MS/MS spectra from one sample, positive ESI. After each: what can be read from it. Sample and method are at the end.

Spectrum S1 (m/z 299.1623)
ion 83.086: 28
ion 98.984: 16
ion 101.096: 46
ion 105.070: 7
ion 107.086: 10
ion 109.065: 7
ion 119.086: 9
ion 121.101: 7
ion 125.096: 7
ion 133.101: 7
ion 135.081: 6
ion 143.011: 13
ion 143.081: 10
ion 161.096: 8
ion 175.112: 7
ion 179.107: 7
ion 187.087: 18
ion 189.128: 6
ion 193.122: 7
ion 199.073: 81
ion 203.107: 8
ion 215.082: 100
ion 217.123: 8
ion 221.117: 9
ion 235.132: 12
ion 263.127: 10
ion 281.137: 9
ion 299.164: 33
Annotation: Fragment formulas: 199.073 C6H16O5P+, 101.096 C6H13O+, 83.086 C6H11+. Ion formula C12H28O6P+; adduct and structure open. Class: Organic phosphoric acids and derivatives. It comes off at 365 s.

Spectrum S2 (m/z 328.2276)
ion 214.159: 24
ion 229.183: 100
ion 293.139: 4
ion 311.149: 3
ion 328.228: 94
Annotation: Ion formula probably C21H30NO2+. It comes off at 368 s.

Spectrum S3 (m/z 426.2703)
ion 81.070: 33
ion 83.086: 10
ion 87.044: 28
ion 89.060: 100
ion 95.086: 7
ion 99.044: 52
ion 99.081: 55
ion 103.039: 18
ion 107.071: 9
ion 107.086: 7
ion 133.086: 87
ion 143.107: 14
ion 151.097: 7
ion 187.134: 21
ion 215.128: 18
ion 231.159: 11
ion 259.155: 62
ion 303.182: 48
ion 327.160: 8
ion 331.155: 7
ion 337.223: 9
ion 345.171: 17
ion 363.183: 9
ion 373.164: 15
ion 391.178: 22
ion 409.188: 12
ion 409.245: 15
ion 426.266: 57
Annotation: Candidate ion formulas, none certain: C19H40NO9+ 0.74. If C19H40NO9+: main product ions: 133.086 C6H13O3+, 99.081 C6H11O+, 89.060 C4H9O2+. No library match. It comes off at 370 s.

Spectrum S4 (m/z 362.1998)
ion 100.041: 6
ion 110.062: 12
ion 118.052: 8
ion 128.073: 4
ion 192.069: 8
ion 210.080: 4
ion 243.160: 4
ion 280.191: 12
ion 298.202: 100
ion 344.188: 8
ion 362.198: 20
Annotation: Candidate ion formulas, none certain: C17H32NO5S+ 0.75. Top candidate: [M+H]+ of C17H31NO5S. If C17H32NO5S+: fragments: 298.202 C16H28NO4+, 280.191 C16H26NO3+, 192.069 C7H14NO3S+. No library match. It comes off at 370 s.

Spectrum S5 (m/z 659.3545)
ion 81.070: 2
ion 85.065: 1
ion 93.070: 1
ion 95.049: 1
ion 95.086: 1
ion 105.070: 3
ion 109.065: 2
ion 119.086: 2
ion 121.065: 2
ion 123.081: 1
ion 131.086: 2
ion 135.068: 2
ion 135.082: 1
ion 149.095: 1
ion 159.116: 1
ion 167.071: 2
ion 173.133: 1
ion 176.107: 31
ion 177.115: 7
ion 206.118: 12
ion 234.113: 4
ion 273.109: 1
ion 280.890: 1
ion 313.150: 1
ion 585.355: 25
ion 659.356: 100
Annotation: Losses from the precursor: C2H2O3 to 585.355. Small ions: 121.065 C8H9O+, 119.086 C9H11+, 109.065 C7H9O+, 105.070 C8H9+, 81.070 C6H9+. Candidate ion formulas, none certain: C35H51N2O10+ 0.34. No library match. It comes off at 372 s.

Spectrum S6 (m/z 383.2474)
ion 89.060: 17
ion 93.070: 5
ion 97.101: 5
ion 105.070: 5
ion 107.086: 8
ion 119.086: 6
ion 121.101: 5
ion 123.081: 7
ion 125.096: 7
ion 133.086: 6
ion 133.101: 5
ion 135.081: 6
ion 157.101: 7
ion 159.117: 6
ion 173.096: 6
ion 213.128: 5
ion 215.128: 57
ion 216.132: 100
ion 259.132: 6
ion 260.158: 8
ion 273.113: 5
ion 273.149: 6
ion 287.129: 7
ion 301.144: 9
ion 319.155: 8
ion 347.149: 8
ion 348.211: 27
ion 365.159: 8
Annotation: Losses from the precursor: H2O + NH3 to 348.211. Ion formula probably C17H36NO8+. What was isolated is the M+1 isotope of that ion. It comes off at 373 s.

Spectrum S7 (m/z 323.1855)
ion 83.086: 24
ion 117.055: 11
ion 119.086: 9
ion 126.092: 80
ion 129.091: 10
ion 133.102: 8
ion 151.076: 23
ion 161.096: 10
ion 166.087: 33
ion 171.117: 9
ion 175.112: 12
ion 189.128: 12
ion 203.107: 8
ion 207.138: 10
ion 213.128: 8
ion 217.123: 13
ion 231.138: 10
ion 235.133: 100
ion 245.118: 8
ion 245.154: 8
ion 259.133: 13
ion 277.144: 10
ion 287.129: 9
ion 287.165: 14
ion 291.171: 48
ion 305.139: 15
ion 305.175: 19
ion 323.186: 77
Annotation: Losses from the precursor: H2O to 305.175, 2 H2O to 287.165, C2H6O to 277.144. Ion formula probably C18H27O5+. A better scan would help confirm this. It comes off at 374 s.

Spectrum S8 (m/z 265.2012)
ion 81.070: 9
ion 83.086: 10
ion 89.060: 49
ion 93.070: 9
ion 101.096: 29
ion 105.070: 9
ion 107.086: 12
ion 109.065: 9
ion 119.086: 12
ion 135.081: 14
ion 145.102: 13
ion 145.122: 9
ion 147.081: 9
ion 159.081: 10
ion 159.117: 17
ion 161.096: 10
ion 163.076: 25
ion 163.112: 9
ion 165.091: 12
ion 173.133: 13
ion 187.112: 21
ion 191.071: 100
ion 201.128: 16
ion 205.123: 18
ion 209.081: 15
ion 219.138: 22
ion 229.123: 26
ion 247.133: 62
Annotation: Ion formula C13H29O5+; adduct and structure open. A better scan would help confirm this. Some main peaks are unassigned, so the spectrum may be mixed. It comes off at 375 s.

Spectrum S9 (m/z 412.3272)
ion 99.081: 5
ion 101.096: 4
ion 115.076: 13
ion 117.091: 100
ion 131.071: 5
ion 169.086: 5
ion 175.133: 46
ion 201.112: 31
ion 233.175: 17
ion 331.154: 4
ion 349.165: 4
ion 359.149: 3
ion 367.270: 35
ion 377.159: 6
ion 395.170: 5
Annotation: Losses from the precursor: C2H7N to 367.270. Main product ions: 175.133 C9H19O3+, 117.091 C6H13O2+. Ion formula probably C20H46NO7+. It comes off at 378 s.
Ranked candidates for C20H42O7 [M+NH4]+: CCOCC(C)OCC(C)OCC(C)OCC(C)OCC(C)OCC(C)O 0.32 | CCOC(C)COC(C)COC(C)COC(C)COC(C)COC(C)CO 0.15 | other 0.53

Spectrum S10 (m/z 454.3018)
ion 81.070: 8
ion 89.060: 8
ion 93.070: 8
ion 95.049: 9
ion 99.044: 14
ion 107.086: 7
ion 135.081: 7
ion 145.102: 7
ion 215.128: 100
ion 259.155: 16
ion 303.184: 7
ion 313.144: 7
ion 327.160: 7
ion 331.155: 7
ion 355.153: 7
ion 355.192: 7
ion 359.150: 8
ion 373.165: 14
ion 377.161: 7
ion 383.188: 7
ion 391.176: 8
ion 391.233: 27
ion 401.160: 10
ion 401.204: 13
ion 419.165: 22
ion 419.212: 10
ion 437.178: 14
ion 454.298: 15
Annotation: Fragment formulas: 391.233 C19H35O8+, 215.128 C11H19O4+. Ion C21H44NO9+, likely [M+NH4]+ of C21H40O9; structure open. It comes off at 382 s.

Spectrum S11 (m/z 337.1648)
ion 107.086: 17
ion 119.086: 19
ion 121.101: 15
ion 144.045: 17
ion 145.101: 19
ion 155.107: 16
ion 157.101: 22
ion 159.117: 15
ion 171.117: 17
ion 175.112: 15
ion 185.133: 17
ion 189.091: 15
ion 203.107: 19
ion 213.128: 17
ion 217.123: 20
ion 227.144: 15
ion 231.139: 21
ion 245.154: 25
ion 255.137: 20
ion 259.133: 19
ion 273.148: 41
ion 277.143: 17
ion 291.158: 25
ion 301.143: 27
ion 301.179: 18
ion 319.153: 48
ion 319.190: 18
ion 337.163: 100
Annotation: Losses from the precursor: H2O to 319.153, 2 H2O to 301.143, CH2O2 to 291.158, CH2O2 + H2O to 273.148. Assigned ions: 245.154 C16H21O2+, 157.101 C12H13+. Ion C18H25O6+, likely [M+H]+ of C18H24O6; structure open. It comes off at 385 s.

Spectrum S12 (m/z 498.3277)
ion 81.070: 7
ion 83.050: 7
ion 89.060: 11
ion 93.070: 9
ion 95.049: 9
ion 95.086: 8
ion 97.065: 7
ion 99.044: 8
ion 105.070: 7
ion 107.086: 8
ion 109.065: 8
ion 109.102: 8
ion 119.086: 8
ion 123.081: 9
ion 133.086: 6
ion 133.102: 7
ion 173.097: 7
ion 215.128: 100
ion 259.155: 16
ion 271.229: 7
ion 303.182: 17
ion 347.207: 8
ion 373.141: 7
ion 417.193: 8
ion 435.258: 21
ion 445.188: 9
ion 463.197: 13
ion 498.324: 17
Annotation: Ion formula probably C23H48NO10+. This ion alone may not settle the call. It comes off at 390 s.

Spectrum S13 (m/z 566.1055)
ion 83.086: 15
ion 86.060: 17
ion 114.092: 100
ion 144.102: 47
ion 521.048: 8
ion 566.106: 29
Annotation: Small ions: 144.102 C7H14NO2+, 114.092 C6H12NO+, 86.060 C4H8NO+, 83.086 C6H11+. No confident formula. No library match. It comes off at 390 s.

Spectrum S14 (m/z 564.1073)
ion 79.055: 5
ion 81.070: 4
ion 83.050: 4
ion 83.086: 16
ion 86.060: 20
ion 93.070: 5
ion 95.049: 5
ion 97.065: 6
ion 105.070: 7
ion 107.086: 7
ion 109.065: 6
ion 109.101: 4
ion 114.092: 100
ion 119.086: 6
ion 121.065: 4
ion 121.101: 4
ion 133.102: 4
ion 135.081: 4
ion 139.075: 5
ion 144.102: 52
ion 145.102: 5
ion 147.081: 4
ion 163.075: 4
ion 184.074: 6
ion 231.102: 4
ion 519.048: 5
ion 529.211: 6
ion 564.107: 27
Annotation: Small ions: 144.102 C7H14NO2+, 114.092 C6H12NO+, 107.086 C8H11+, 86.060 C4H8NO+, 83.086 C6H11+. No confident formula. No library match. It comes off at 391 s.

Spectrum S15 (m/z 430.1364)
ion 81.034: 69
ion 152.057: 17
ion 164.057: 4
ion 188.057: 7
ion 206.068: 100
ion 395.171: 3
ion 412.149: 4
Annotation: Small ions: 81.034 C5H5O+. Candidate ion formulas, none certain: C19H28NO6S2+ 0.56. Top candidate: [M+H]+ of C19H27NO6S2. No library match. It comes off at 392 s.

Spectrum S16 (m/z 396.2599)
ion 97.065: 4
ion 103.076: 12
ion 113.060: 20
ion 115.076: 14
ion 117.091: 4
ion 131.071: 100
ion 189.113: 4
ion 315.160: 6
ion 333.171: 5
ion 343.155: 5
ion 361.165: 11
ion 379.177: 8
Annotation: Fragment formulas: 131.071 C6H11O3+, 115.076 C6H11O2+, 113.060 C6H9O2+, 103.076 C5H11O2+. Ion formula probably C18H38NO8+. It comes off at 392 s.

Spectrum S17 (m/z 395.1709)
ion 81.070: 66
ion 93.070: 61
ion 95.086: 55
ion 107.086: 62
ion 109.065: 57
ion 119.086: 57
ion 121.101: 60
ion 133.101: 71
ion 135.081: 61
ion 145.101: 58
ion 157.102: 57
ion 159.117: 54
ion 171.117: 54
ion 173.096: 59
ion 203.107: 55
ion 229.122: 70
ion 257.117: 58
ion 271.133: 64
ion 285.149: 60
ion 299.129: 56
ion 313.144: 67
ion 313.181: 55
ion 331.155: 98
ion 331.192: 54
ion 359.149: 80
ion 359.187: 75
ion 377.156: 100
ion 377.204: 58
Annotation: Losses from the precursor: 2 H2O to 359.149, CH2O2 + H2O to 331.155. Fragments: 359.149 C20H23O6+, 331.155 C19H23O5+, 133.101 C10H13+. Ion C20H27O8+, likely [M+H]+ of C20H26O8; structure open. It comes off at 394 s.

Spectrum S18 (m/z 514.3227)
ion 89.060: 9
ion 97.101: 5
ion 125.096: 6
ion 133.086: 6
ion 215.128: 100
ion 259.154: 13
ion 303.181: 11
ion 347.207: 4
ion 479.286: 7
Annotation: Fragment formulas: 479.286 C23H43O10+, 259.154 C13H23O5+, 215.128 C11H19O4+, 133.086 C6H13O3+, 125.096 C8H13O+, 89.060 C4H9O2+. Ion C23H48NO11+, likely [M+NH4]+ of C23H44O11; structure open. It comes off at 395 s.
Ranked candidates for C23H44O11 [M+NH4]+: O=C(O)CCCCCCCC(=O)OCCOCCOCCOCCOCCOCCOCCO (in silico) 0.15 | O=C(CCCCCCCC(=O)OCCOCCOCCOCCO)OCCOCCOCCO (in silico) 0.07 | other 0.78

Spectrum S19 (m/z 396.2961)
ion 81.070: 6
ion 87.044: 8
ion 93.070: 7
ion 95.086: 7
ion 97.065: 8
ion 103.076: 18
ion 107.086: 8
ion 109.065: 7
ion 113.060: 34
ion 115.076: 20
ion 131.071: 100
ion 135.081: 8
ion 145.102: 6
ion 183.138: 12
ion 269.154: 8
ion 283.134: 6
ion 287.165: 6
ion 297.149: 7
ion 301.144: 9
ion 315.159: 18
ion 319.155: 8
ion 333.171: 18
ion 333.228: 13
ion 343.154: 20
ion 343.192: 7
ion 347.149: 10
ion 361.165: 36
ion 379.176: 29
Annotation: Ion C19H42NO7+, likely [M+NH4]+ of C19H38O7; structure open. A better scan would help confirm this. It comes off at 398 s.

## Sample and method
Source given for the study: environmental samples
Acquired on: Q Exactive
Material: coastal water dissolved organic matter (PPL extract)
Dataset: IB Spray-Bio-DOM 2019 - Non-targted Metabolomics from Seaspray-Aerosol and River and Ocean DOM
